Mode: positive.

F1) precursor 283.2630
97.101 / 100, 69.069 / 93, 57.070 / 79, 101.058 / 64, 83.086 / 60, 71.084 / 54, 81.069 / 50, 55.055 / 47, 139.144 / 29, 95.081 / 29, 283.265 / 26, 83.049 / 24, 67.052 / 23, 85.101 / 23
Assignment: Ion C18H35O2+, likely [M+H]+ of C18H34O2; structure open. Estimated probability 0.80. RT 17.1 min.
Annotated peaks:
  283.265 precursor
  97.101 C7H13+
  85.101 C6H13+
  83.086 C6H11+
  83.049 C5H7O+
  81.069 C6H9+
  71.084 C5H11+
  69.069 C5H9+
  57.070 C4H9+
  55.055 C4H7+
Candidates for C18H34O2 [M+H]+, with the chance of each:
  7% 6,10,14-trimethylpentadecane-2,4-dione, CC(=O)CC(=O)CC(C)CCCC(C)CCCC(C)C
  4% 6,10,13-trimethylpentadecane-2,4-dione, CCC(C)CCC(C)CCCC(C)CC(=O)CC(C)=O
  89% other

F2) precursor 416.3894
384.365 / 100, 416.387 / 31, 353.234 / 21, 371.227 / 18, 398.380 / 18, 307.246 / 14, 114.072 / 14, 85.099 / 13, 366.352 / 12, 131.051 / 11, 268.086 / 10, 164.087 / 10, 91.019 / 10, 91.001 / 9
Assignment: Ion formula probably C28H50NO+. A better scan would help confirm this. Estimated probability 0.76. RT 17.2 min.
Annotated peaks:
  416.387 precursor
  398.380 C28H48N+ loss of H2O
  384.365 C27H46N+ loss of CH4O
  131.051 C9H7O+

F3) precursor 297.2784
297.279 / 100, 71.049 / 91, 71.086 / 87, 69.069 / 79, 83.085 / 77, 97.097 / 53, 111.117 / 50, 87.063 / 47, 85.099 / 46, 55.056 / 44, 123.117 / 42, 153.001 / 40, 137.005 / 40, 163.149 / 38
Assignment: Probably FA 19:1, C19H36O2, as [M+H]+. RT 17.1 min.

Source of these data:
MS platform: 6545 Q-TOF LC/MS
Run type: blank
Dataset: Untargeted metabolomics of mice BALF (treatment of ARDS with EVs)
